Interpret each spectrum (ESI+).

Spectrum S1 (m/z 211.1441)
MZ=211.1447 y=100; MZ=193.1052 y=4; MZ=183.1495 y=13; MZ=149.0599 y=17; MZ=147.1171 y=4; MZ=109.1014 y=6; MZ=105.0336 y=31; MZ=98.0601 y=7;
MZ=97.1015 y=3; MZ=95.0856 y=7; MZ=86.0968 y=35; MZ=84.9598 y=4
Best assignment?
Precursor loses CO to 183.1495. [M+H]+ of C11H18N2O2; a weak lead is Cyclo(proline-leucine), CC(C)CC1NC(=O)C2CCCN2C1=O or something close to it. Likely class: Carboxylic acids and derivatives. RT 0.5 min.
Structure candidates for C11H18N2O2 [M+H]+, most likely first: Cyclo(proline-leucine), CC(C)CC1NC(=O)C2CCCN2C1=O 47%; CC(C)CC1C(=O)NC2CCCN2C1=O 4%; not listed 49%

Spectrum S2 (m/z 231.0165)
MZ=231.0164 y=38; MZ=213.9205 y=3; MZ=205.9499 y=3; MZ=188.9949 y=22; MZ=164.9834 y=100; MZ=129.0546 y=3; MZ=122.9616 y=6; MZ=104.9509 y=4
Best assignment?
Likely inorganic or metal-containing ion. RT 1.6 min.

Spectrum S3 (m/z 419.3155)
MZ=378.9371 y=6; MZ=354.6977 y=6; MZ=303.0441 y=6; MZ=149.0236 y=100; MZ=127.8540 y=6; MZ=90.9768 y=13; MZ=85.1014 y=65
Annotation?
Likely Diisononyl phthalate, CC(C)CCCCCCOC(=O)c1ccccc1C(=O)OCCCCCCC(C)C or a close isomer (C26H42O4, [M+H]+). Likely class: Benzene and substituted derivatives. RT 2.5 min.
Structure candidates for C26H42O4 [M+H]+, most likely first: Diisononyl phthalate, CC(C)CCCCCCOC(=O)c1ccccc1C(=O)OCCCCCCC(C)C 45%; Bis(3,5,5-trimethylhexyl) phthalate, CC(CCOC(=O)c1ccccc1C(=O)OCCC(C)CC(C)(C)C)CC(C)(C)C 4%; not listed 51%

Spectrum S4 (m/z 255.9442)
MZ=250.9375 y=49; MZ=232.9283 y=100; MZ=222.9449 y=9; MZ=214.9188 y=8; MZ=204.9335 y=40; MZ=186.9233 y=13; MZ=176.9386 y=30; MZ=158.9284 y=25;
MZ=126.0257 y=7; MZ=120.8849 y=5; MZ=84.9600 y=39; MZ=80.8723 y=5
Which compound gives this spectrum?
Likely inorganic or metal-containing ion. RT 3.8 min.

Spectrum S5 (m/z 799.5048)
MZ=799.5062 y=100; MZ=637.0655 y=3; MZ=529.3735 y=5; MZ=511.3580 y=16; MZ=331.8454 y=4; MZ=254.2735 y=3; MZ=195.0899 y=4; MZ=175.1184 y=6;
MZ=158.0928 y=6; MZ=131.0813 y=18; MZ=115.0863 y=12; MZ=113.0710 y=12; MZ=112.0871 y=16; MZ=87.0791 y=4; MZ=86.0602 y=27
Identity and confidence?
Likely formula C36H66N10O10 ([M+H]+, ion C36H67N10O10+). Likely class: Carboxylic acids and derivatives. RT 4.1 min.
Structure candidates for C36H66N10O10 [M+H]+, most likely first: CCCCCCCCCCCCC(=O)NC(CCCN(O)C=O)C(=O)NC(CCCNC(=N)N)C(=O)N(O)CCCC1NC(=O)C(CCCN(O)C=O)NC1=O (in silico) 7%; CC(C)CCCCCCCCCC(=O)NC(CCCN(O)C=O)C(=O)NC(CCCNC(=N)N)C(=O)N(O)CCCC1NC(=O)C(CCCN(O)C=O)NC1=O (in silico) 5%; CCC(C)CCCCCCCCC(=O)NC(CCCN(O)C=O)C(=O)NC(CCCNC(=N)N)C(=O)N(O)CCCC1NC(=O)C(CCCN(O)C=O)NC1=O (in silico) 3%; not listed 85%

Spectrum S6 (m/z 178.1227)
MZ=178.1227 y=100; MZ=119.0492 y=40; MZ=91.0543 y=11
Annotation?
Precursor loses C3H9N to 119.0492. Ion formula C11H16NO+; adduct and structure open. RT 4.3 min.

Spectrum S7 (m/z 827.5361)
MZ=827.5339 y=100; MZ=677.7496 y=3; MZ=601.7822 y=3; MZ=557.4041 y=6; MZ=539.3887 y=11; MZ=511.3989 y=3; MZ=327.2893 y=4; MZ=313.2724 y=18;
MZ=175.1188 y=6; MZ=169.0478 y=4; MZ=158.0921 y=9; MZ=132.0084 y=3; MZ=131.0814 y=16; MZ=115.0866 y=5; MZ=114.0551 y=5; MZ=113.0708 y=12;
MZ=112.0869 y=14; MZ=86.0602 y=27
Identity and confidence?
Likely formula C38H70N10O10 ([M+H]+, ion C38H71N10O10+). RT 4.6 min.

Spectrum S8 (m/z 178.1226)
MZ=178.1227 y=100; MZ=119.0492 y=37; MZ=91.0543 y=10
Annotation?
Precursor loses C3H9N to 119.0492. Ion formula C11H16NO+; adduct and structure open. RT 4.9 min.

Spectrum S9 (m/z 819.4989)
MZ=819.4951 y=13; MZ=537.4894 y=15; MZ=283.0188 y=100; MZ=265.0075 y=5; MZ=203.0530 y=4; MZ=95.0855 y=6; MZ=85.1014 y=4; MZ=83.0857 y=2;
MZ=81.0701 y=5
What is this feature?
Tentatively the lipid PI 31:0 (C40H77O13P, [M+Na]+). RT 5.1 min.

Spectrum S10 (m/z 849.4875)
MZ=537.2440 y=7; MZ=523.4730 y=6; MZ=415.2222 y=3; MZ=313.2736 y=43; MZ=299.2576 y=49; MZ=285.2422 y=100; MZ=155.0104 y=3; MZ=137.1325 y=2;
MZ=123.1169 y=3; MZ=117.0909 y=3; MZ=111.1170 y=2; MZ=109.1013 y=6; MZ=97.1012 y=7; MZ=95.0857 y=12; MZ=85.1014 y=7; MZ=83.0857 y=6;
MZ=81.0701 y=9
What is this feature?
Fragments with one fitting formula: 97.1012 C7H13+, 85.1014 C6H13+, 83.0857 C6H11+. RT 5.2 min.

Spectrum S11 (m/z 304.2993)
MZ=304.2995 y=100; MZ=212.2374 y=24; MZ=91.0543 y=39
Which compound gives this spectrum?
[M]+ of C21H38N; a weak lead is Benzododecinium, CCCCCCCCCCCC[N+](C)(C)Cc1ccccc1 or something close to it. Likely class: Benzene and substituted derivatives. RT 5.2 min.
Structure candidates for C21H38N [M]+, most likely first: Benzododecinium, CCCCCCCCCCCC[N+](C)(C)Cc1ccccc1 63%; not listed 37%

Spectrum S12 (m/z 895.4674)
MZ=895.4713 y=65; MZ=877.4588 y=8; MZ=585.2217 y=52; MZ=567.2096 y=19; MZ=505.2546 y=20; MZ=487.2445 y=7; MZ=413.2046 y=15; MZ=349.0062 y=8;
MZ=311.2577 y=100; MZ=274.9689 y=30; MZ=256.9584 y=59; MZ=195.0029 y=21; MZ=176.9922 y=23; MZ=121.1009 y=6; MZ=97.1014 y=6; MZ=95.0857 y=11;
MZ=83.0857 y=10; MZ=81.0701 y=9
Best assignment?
Fragments with one fitting formula: 97.1014 C7H13+, 83.0857 C6H11+. RT 5.2 min.

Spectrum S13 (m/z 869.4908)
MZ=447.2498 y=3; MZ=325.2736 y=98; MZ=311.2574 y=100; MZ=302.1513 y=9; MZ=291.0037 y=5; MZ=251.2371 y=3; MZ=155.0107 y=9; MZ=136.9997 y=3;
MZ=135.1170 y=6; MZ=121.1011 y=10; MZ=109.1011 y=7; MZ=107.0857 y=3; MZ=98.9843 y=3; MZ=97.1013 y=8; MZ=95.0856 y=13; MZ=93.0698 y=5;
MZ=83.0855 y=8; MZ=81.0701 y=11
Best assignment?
Fragments with one fitting formula: 97.1013 C7H13+, 83.0855 C6H11+. RT 5.2 min.

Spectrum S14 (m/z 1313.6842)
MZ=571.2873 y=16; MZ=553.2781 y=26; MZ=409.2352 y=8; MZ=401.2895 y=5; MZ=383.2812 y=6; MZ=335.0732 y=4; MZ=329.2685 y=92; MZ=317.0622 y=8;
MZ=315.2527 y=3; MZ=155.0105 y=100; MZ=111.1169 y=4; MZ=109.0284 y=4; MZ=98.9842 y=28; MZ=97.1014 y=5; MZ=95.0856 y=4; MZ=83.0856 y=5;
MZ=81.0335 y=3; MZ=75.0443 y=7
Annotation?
Fragments with one fitting formula: 97.1014 C7H13+, 75.0443 C3H7O2+. RT 5.3 min.

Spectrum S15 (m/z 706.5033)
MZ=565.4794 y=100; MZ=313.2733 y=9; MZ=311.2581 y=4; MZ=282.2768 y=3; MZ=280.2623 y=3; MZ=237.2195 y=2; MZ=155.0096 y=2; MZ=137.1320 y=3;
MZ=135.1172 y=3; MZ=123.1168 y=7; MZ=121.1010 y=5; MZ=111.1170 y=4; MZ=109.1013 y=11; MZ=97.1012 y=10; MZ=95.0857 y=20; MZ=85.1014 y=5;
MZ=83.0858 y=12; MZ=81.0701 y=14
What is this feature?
Precursor loses C2H8NO4P to 565.4794. Fragments with one fitting formula: 97.1012 C7H13+, 85.1014 C6H13+, 83.0858 C6H11+. Formula candidates: C37H73NO9P+, score 0.29. RT 5.3 min.

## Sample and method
Instrument: Q-Exactive
Study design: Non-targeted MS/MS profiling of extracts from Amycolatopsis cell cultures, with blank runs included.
Run type: blank
Method: Q-Exactive LC-MS/MS
Study: Amycolatopsis Extracts
Keywords: Amycolatopsis, LC-MS/MS, extracts
